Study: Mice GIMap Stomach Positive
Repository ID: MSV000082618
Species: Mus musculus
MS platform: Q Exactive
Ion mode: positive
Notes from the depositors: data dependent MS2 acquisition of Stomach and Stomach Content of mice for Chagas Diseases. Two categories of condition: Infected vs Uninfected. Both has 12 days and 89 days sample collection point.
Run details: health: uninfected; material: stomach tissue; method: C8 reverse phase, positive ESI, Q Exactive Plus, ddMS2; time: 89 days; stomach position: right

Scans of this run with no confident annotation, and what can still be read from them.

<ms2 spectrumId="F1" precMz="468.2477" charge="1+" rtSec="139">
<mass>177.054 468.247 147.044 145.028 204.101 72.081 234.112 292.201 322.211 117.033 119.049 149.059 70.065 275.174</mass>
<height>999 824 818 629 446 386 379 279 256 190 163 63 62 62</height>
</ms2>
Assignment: Tentatively COc1cc(C=CC(=O)N(CCCCN)CCCNC(=O)C=Cc2ccc(O)cc2)ccc1O or a related isomer (C26H33N3O5, [M+H]+).
Ranked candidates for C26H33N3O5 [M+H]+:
COc1cc(C=CC(=O)N(CCCCN)CCCNC(=O)C=Cc2ccc(O)cc2)ccc1O 0.08
COc1cc(C=CC(=O)NCCCCNCCCNC(=O)C=Cc2ccc(O)cc2)ccc1O 0.07
COc1cc(C=CC(=O)NCCCN(CCCCN)C(=O)C=Cc2ccc(O)cc2)ccc1O 0.06
COc1cc(C=CC(=O)NCCCNCCCCNC(=O)C=Cc2ccc(O)cc2)ccc1O 0.06
other 0.73
Assigned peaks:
70.065 C4H8N+
72.081 C4H10N+
117.033 C8H5O+
119.049 C8H7O+
145.028 C9H5O2+
147.044 C9H7O2+
149.059 C9H9O2+
177.054 C10H9O3+
204.101 C12H14NO2+
234.112 C13H16NO3+
275.174 C16H23N2O2+
292.201 C16H26N3O2+
322.211 C17H28N3O3+
468.247 C26H34N3O5+ precursor

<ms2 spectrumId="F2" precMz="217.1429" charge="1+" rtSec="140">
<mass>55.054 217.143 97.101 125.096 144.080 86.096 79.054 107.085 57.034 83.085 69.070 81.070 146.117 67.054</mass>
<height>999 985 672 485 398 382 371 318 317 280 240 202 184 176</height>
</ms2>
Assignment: Small ions: 146.117 C7H16NO2+, 144.080 C10H10N+, 125.096 C8H13O+, 97.101 C7H13+, 86.096 C5H12N+, 83.085 C6H11+, 81.070 C6H9+, 69.070 C5H9+, 67.054 C5H7+, 57.034 C3H5O+, 55.054 C4H7+. Often a marker: 86.096 (leucine or isoleucine immonium); isomers are possible. No confident formula. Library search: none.

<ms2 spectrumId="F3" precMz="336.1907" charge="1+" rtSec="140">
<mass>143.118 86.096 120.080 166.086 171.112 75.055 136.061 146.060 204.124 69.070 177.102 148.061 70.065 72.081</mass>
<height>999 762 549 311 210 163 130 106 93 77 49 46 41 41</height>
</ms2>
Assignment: Tentatively Gly-Leu-Phe, CC(C)CC(NC(=O)CN)C(=O)NC(Cc1ccccc1)C(=O)O or a related isomer (C17H25N3O4, [M+H]+).
Ranked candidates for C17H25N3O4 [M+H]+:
Gly-Ile-Phe, CCC(C)C(NC(=O)CN)C(=O)NC(Cc1ccccc1)C(=O)O 0.22
Gly-Leu-Phe, CC(C)CC(NC(=O)CN)C(=O)NC(Cc1ccccc1)C(=O)O 0.19
other 0.59
Assigned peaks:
69.070 C5H9+
70.065 C4H8N+
72.081 C4H10N+
75.055 C2H7N2O+
86.096 C5H12N+
120.080 C8H10N+
143.118 C7H15N2O+
146.060 C9H8NO+
166.086 C9H12NO2+
171.112 C8H15N2O2+
177.102 C10H13N2O+

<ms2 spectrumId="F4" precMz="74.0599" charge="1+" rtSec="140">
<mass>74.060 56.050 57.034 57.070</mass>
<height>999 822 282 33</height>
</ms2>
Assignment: [M+H]+ of C3H7NO; best candidate, uncertain: Aminoacetone, CC(=O)CN.
Ranked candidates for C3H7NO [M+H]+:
Aminoacetone, CC(=O)CN 0.52
other 0.48
Assigned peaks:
56.050 C3H6N+ (loss of H2O)
57.034 C3H5O+ (loss of NH3)
74.060 C3H8NO+ precursor

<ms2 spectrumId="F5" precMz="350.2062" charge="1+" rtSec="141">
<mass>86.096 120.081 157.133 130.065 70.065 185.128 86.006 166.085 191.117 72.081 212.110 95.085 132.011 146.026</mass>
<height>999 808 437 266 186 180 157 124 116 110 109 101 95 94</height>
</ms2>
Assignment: Tentatively Ala-Phe-Leu, CC(C)CC(NC(=O)C(Cc1ccccc1)NC(=O)C(C)N)C(=O)O or a related isomer (C18H27N3O4, [M+H]+).
Ranked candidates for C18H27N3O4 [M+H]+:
Leu-Ala-Phe, CC(C)CC(N)C(=O)NC(C)C(=O)NC(Cc1ccccc1)C(=O)O 0.07
Ala-Leu-Phe, CC(C)CC(NC(=O)C(C)N)C(=O)NC(Cc1ccccc1)C(=O)O 0.05
Ala-Ile-Phe, CCC(C)C(NC(=O)C(C)N)C(=O)NC(Cc1ccccc1)C(=O)O 0.05
Ala-Phe-Leu, CC(C)CC(NC(=O)C(Cc1ccccc1)NC(=O)C(C)N)C(=O)O 0.04
other 0.79
Assigned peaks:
70.065 C4H8N+
72.081 C4H10N+
86.096 C5H12N+
95.085 C7H11+
120.081 C8H10N+
130.065 C9H8N+
157.133 C8H17N2O+
166.085 C9H12NO2+
185.128 C9H17N2O2+
191.117 C11H15N2O+

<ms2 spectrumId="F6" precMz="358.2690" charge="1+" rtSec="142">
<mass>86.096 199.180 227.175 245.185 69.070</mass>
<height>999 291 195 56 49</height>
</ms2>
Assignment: C18H36N3O4+; most likely C18H35N3O4 as [M+H]+. No structure assigned.
Ranked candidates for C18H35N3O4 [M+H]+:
Leu-leu-leu, CC(C)CC(N)C(=O)NC(CC(C)C)C(=O)NC(CC(C)C)C(=O)O 0.15
Ile-Ile-Ile, CCC(C)C(N)C(=O)NC(C(=O)NC(C(=O)O)C(C)CC)C(C)CC 0.04
other 0.81
Assigned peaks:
69.070 C5H9+
86.096 C5H12N+
199.180 C11H23N2O+
227.175 C12H23N2O2+
245.185 C12H25N2O3+

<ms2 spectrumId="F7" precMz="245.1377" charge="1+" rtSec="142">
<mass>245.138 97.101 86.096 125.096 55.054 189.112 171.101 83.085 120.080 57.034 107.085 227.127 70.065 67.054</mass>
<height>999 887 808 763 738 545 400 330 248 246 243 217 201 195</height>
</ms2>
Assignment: Mass differences fit H2O to 227.127, C6H10O5 to 83.085. Small ions: 171.101 C9H15O3+, 125.096 C8H13O+, 120.080 C8H10N+, 107.085 C8H11+, 97.101 C7H13+, 86.096 C5H12N+, 83.085 C6H11+, 70.065 C4H8N+, 67.054 C5H7+, 57.034 C3H5O+, 55.054 C4H7+. Often a marker: 120.080 (phenylalanine immonium), 86.096 (leucine or isoleucine immonium), 70.065 (proline immonium); isomers are possible. No confident formula. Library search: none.

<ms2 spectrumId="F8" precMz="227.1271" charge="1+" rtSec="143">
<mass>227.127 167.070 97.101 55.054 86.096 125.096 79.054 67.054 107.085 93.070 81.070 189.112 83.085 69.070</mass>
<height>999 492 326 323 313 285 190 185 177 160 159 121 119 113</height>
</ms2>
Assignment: Mass differences fit C6H10O4 to 81.070. Small ions: 125.096 C8H13O+, 107.085 C8H11+, 97.101 C7H13+, 93.070 C7H9+, 86.096 C5H12N+, 83.085 C6H11+, 81.070 C6H9+, 79.054 C6H7+, 69.070 C5H9+, 67.054 C5H7+, 55.054 C4H7+. Often a marker: 86.096 (leucine or isoleucine immonium); isomers are possible. No confident formula. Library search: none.

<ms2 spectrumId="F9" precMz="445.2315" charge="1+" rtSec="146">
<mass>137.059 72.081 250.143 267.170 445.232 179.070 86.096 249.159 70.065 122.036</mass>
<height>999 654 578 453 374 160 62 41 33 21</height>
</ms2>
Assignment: [M+H]+ of C24H32N2O6; best candidate, uncertain: JBIR-94, COc1cc(CCC(=O)NCCCCNC(=O)CCc2ccc(O)c(OC)c2)ccc1O. Likely class: Phenols.
Ranked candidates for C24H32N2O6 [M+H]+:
JBIR-94, COc1cc(CCC(=O)NCCCCNC(=O)CCc2ccc(O)c(OC)c2)ccc1O 0.69
other 0.31
Assigned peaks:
72.081 C4H10N+
86.096 C5H12N+
137.059 C8H9O2+
179.070 C10H11O3+
249.159 C14H21N2O2+
250.143 C14H20NO3+
267.170 C14H23N2O3+
445.232 C24H33N2O6+ precursor

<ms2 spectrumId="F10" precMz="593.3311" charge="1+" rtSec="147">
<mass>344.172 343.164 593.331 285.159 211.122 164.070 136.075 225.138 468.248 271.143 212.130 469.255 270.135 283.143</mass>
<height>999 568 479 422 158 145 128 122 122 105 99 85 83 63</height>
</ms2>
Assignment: C33H45N4O6+; most likely C33H44N4O6 as [M+H]+. No structure assigned. Likely class: Tetrapyrroles and derivatives.
Ranked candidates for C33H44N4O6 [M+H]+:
CCC1=C(C)C(CC2=NC(=Cc3[nH]c(CC4NC(=O)C(C)C4CC)c(C)c3CCC(=O)O)C(CCC(=O)O)=C2C)NC1=O (in silico) 0.17
other 0.83
Assigned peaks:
136.075 C8H10NO+
164.070 C9H10NO2+
211.122 C14H15N2+
225.138 C15H17N2+
271.143 C16H19N2O2+
283.143 C17H19N2O2+
285.159 C17H21N2O2+
343.164 C19H23N2O4+
344.172 C19H24N2O4+•
468.248 C26H34N3O5+
593.331 C33H45N4O6+ precursor

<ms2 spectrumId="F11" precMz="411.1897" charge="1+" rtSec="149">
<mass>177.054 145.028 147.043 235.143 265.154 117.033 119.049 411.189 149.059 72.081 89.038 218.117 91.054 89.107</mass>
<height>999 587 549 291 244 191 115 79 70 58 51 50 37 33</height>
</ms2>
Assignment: [M+H]+ of C23H26N2O5, probably COc1cc(C=CC(=O)NCCCCNC(=O)C=Cc2ccc(O)cc2)ccc1O.
Ranked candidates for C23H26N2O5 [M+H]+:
COc1cc(C=CC(=O)NCCCCNC(=O)C=Cc2ccc(O)cc2)ccc1O 0.73
Coumaroyl feruloylputrescine, COc1cc(C=CC(=O)N(CCCCN)C(=O)C=Cc2ccc(O)cc2)ccc1O 0.04
other 0.23
Assigned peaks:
72.081 C4H10N+
89.038 C7H5+
117.033 C8H5O+
119.049 C8H7O+ from *C=Cc1ccc(O)cc1
145.028 C9H5O2+
147.043 C9H7O2+ coumaroyl acylium
149.059 C9H9O2+
177.054 C10H9O3+ feruloyl acylium
218.117 C13H16NO2+ from *CCCCNC(=O)C=Cc1ccc(O)cc1
235.143 C13H19N2O2+ from *NCCCCNC(=O)C=Cc1ccc(O)cc1
265.154 C14H21N2O3+
411.189 C23H27N2O5+ precursor

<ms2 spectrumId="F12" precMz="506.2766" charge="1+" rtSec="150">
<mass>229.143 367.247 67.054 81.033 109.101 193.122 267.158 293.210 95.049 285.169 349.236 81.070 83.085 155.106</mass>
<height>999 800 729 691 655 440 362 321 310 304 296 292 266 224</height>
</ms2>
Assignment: Candidate ion formulas, none certain: C24H44NO8S+, score 0.89. Top candidate: [M+H]+ of C24H43NO8S. Assuming C24H44NO8S+: main product ions: 367.247 C21H35O5+, 349.236 C21H33O4+, 293.210 C18H29O3+, 285.169 C15H25O5+, 267.158 C15H23O4+, 229.143 C12H21O4+, 193.122 C12H17O2+, 155.106 C9H15O2+, 109.101 C8H13+, 95.049 C6H7O+, 83.085 C6H11+, 81.070 C6H9+, 81.033 C5H5O+, 67.054 C5H7+. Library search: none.

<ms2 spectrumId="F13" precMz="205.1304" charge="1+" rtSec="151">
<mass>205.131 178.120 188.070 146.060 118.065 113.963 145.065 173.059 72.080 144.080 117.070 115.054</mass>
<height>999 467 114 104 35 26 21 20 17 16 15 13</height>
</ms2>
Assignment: Best ion formula, uncertain: C10H18N2NaO+.
Assigned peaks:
118.065 C8H8N+ (loss of C2H10NNaO)
178.120 C9H17NNaO+ (loss of HCN)
205.131 C10H18N2NaO+ precursor

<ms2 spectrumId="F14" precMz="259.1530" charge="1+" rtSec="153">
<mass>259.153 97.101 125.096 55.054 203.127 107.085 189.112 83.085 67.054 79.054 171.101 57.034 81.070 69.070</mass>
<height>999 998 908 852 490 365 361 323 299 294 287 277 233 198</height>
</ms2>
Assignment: Mass differences fit C6H10O5 to 97.101. Small ions: 171.101 C9H15O3+, 125.096 C8H13O+, 107.085 C8H11+, 97.101 C7H13+, 83.085 C6H11+, 81.070 C6H9+, 79.054 C6H7+, 69.070 C5H9+, 67.054 C5H7+, 57.034 C3H5O+, 55.054 C4H7+. No confident formula. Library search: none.

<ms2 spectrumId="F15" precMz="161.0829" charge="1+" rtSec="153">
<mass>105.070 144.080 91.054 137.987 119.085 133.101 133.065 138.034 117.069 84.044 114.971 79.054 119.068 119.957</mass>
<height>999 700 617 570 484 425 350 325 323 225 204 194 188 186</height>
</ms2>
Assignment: Small ions: 144.080 C10H10N+, 119.085 C9H11+, 117.069 C9H9+, 105.070 C8H9+, 91.054 C7H7+. Often a marker: 91.054 (benzyl or tropylium); isomers are possible. No confident formula. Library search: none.

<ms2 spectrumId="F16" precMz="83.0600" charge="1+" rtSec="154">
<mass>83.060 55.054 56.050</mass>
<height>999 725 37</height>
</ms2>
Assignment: C4H7N2+; most likely C4H6N2 as [M+H]+. No structure assigned.

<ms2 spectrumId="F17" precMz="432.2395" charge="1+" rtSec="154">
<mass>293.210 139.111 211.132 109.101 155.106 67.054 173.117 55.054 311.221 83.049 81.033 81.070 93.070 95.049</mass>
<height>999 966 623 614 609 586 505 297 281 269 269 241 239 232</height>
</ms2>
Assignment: Best ion formula, uncertain: C21H38NO6S+. Another ion of the same compound would help confirm this.
Assigned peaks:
55.054 C4H7+
67.054 C5H7+
81.033 C5H5O+
81.070 C6H9+
83.049 C5H7O+
93.070 C7H9+
95.049 C6H7O+
109.101 C8H13+
139.111 C9H15O+
155.106 C9H15O2+
173.117 C9H17O3+
211.132 C12H19O3+
293.210 C18H29O3+
311.221 C18H31O4+

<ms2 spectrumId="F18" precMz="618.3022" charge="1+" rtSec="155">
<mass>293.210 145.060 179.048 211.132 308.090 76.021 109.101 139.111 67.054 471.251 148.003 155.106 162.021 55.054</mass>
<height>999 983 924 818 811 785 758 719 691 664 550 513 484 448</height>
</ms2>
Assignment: Best ion formula, uncertain: C28H48N3O10S+. Another ion of the same compound would help confirm this.
Assigned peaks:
55.054 C4H7+
67.054 C5H7+
76.021 C2H6NS+
109.101 C8H13+
139.111 C9H15O+
145.060 C5H9N2O3+
155.106 C9H15O2+
162.021 C5H8NO3S+
211.132 C12H19O3+
293.210 C18H29O3+
471.251 C23H39N2O6S+

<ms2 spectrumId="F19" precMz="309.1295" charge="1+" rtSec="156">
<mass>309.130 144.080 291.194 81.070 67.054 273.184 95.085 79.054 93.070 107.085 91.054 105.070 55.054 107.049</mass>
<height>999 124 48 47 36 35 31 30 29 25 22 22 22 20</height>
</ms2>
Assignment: Best ion formula, uncertain: C14H22NaO6+.
Assigned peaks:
55.054 C4H7+
67.054 C5H7+
79.054 C6H7+
81.070 C6H9+
91.054 C7H7+
93.070 C7H9+
95.085 C7H11+
105.070 C8H9+
107.049 C7H7O+
107.085 C8H11+
309.130 C14H22NaO6+ precursor

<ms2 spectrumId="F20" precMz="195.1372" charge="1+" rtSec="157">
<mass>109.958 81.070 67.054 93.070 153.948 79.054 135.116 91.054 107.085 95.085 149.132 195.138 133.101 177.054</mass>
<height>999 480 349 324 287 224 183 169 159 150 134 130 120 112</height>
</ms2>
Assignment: Ion formula C12H19O2+; adduct and structure open.
Assigned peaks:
67.054 C5H7+
79.054 C6H7+
81.070 C6H9+
91.054 C7H7+
93.070 C7H9+
95.085 C7H11+
107.085 C8H11+ (loss of C4H8O2)
133.101 C10H13+ (loss of C2H6O2)
135.116 C10H15+ (loss of C2H4O2)
149.132 C11H17+ (loss of CH2O2)
195.138 C12H19O2+ precursor

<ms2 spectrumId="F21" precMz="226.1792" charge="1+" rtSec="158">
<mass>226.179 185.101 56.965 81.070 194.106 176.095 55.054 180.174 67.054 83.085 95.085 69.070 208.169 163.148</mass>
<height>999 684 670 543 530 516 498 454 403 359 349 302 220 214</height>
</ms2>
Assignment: Best ion formula, uncertain: C13H24NO2+.
Assigned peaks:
55.054 C4H7+
67.054 C5H7+
69.070 C5H9+
81.070 C6H9+
83.085 C6H11+
95.085 C7H11+
163.148 C12H19+ (loss of CH5NO2)
180.174 C12H22N+ (loss of CH2O2)
208.169 C13H22NO+ (loss of H2O)
226.179 C13H24NO2+ precursor

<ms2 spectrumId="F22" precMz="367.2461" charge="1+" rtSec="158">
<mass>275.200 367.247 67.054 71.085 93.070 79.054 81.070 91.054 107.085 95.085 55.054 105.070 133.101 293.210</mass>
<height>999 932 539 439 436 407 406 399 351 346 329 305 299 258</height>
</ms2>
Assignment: Best ion formula, uncertain: C21H35O5+.
Assigned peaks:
55.054 C4H7+
67.054 C5H7+
71.085 C5H11+
79.054 C6H7+
81.070 C6H9+
91.054 C7H7+
93.070 C7H9+
95.085 C7H11+
105.070 C8H9+
107.085 C8H11+
133.101 C10H13+
275.200 C18H27O2+ (loss of C3H8O3)
293.210 C18H29O3+ (loss of C3H6O2)
367.247 C21H35O5+ precursor

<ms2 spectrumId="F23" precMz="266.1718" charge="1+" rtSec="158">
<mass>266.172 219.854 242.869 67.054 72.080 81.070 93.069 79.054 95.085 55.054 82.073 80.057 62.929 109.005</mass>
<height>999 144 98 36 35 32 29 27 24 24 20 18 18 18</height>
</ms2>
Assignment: Ion formula C13H25NNaO3+; adduct and structure open. Another ion of the same compound would help confirm this.

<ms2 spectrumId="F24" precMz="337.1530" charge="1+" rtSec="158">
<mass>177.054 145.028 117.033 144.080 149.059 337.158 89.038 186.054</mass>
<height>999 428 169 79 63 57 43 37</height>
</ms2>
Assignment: [M+H]+ of C20H20N2O3, probably COc1cc(C=CC(=O)NCCc2c[nH]c3ccccc23)ccc1O.
Ranked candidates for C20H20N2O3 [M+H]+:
COc1cc(C=CC(=O)NCCc2c[nH]c3ccccc23)ccc1O 0.76
other 0.24
Assigned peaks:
89.038 C7H5+
117.033 C8H5O+
144.080 C10H10N+ from *CCc1c[nH]c2ccccc12
145.028 C9H5O2+
149.059 C9H9O2+ from *C=Cc1ccc(O)c(OC)c1
177.054 C10H9O3+ feruloyl acylium

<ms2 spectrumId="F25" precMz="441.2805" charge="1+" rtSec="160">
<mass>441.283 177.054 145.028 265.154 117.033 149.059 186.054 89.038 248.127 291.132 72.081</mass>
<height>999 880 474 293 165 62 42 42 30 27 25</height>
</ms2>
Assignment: Best ion formula, uncertain: C22H42NaO7+. Another ion of the same compound would help confirm this.
Assigned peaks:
89.038 C7H5+
117.033 C8H5O+
145.028 C9H5O2+
149.059 C9H9O2+
177.054 C10H9O3+
441.283 C22H42NaO7+ precursor

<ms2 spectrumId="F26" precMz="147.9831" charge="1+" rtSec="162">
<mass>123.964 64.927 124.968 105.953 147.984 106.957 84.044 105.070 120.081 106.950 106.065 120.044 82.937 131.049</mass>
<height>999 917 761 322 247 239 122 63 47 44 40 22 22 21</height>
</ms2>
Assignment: Likely inorganic or metal-containing ion.

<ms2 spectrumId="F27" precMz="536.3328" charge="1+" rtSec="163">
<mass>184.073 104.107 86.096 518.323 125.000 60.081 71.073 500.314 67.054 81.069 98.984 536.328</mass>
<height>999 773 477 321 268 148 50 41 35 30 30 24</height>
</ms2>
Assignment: A weak lead: LPC 18:2;O, C26H50NO8P, [M+H]+.
Assigned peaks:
60.081 C3H10N+
86.096 C5H12N+
104.107 C5H14NO+
125.000 C2H6O4P+
184.073 C5H15NO4P+
500.314 C26H47NO6P+ (loss of 2 H2O)
518.323 C26H49NO7P+ (loss of H2O)
536.328 C26H51NO8P+ precursor

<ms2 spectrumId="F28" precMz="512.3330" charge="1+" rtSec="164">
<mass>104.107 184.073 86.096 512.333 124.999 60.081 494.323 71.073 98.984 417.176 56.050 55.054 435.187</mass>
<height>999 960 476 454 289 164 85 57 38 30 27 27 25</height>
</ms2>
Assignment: A weak lead: LPC 16:0;O, C24H50NO8P, [M+H]+.
Assigned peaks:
60.081 C3H10N+
86.096 C5H12N+
104.107 C5H14NO+
124.999 C2H6O4P+
184.073 C5H15NO4P+
494.323 C24H49NO7P+ (loss of H2O)
512.333 C24H51NO8P+ precursor

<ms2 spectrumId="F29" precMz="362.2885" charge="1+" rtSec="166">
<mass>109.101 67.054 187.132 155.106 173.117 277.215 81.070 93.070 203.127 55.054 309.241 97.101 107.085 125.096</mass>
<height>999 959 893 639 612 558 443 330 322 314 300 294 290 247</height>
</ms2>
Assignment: C19H40NO5+; most likely C19H36O5 as [M+NH4]+. No structure assigned.
Assigned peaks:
55.054 C4H7+
67.054 C5H7+
81.070 C6H9+
93.070 C7H9+
97.101 C7H13+
107.085 C8H11+
109.101 C8H13+
125.096 C8H13O+
155.106 C9H15O2+
173.117 C9H17O3+
187.132 C10H19O3+
203.127 C10H19O4+
277.215 C18H29O2+ (loss of CH11NO3)
309.241 C19H33O3+ (loss of 2 H2O + NH3)
